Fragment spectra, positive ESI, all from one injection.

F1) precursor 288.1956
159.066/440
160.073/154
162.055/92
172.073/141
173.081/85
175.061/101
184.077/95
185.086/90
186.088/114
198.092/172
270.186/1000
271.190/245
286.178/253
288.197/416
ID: Ion formula probably C18H26NO2+. This scan alone may not settle the call. tR 232 s.

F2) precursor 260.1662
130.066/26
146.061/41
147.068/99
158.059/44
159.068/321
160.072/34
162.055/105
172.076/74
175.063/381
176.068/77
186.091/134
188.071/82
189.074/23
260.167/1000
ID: Likely calcium adduct ion: CaC15H26N+. (p = 0.70). tR 234 s.

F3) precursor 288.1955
130.066/129 C9H8N+ (C9H18O2 lost)
158.058/167 C10H8NO+ (C8H18O lost)
159.069/894
160.075/103 C10H10NO+ (C8H16O lost)
172.077/273 C11H10NO+ (C7H16O lost)
175.061/217
176.063/118
184.075/202
198.093/239
199.098/121
270.187/777 C18H24NO+ (H2O lost)
271.191/241
286.183/576
288.198/1000 C18H26NO2+ (precursor)
ID: Ion formula probably C18H26NO2+. This scan alone may not settle the call. (p = 0.59). tR 235 s.

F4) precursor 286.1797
156.078/111
158.062/124
159.068/725
160.073/113
162.052/203
172.076/254 C11H10NO+ (C7H14O lost)
174.050/168
175.063/472
176.071/184 C10H10NO2+ (C8H14 lost)
184.077/201 C12H10NO+ (C6H14O lost)
185.077/260
186.061/245
198.089/491 C13H12NO+ (C5H12O lost)
286.179/1000 C18H24NO2+ (precursor)
ID: Tentatively CCCCCC=CCc1c(C)c(O)c2ccccc2[n+]1[O-] or a related isomer (C18H23NO2, [M+H]+). (p = 0.66). tR 239 s.
Chance of each structure for C18H23NO2 [M+H]+: CCCCCC=CCc1c(C)c(O)c2ccccc2[n+]1[O-] 43%; none of these 57%

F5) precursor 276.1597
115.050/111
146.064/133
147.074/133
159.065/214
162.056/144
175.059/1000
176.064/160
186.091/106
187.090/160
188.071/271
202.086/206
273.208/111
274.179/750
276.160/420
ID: Ion formula probably C16H22NO3+. This scan alone may not settle the call. Much of the strong signal is not assigned to this ion. tR 239 s.

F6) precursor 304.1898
132.043/74 C8H6NO+ (C10H20O2 lost)
158.061/166 C10H8NO+ (C8H18O2 lost)
159.070/211
172.076/130 C11H10NO+ (C7H16O2 lost)
175.058/140
176.070/242 C10H10NO2+ (C8H16O lost)
183.063/90
184.075/106
186.057/111
198.087/97
202.080/114
284.164/106
286.179/1000 C18H24NO2+ (H2O lost)
287.178/230
ID: Ion formula probably C18H26NO3+. This scan alone may not settle the call. (p = 0.74). tR 241 s.

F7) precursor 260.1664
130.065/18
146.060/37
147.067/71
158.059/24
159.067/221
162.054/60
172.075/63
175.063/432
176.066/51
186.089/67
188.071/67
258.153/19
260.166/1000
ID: Likely calcium adduct ion: CaC15H26N+. (p = 0.70). tR 243 s.

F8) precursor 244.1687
118.064/40 C8H8N+ (C8H14O lost)
146.080/32
159.067/439
160.062/42
172.075/110 C11H10NO+ (C5H12 lost)
173.082/47
175.054/60
184.073/36
186.061/97
187.054/36
200.077/31
221.066/31
242.160/36
244.168/1000 C16H22NO+ (precursor)
ID: Likely formula C16H21NO ([M+H]+, ion C16H22NO+). Likely class: Quinolines and derivatives. (p = 0.82). tR 243 s.
Chance of each structure for C16H21NO [M+H]+: HHQ, CCCCCCCc1cc(=O)c2ccccc2[nH]1 7%; 2-(5-methylhexyl)-1H-quinolin-4-one, CC(C)CCCCc1cc(=O)c2ccccc2[nH]1 4%; none of these 89%

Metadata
Organism: Pseudomonas aeruginosa
Acquired on: microTOF LC
Study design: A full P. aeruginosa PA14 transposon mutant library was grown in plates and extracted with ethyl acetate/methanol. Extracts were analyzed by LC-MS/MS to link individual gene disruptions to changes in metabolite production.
Extract: ethyl acetate/methanol
Genotype: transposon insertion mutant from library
Strain: PA14
Dataset: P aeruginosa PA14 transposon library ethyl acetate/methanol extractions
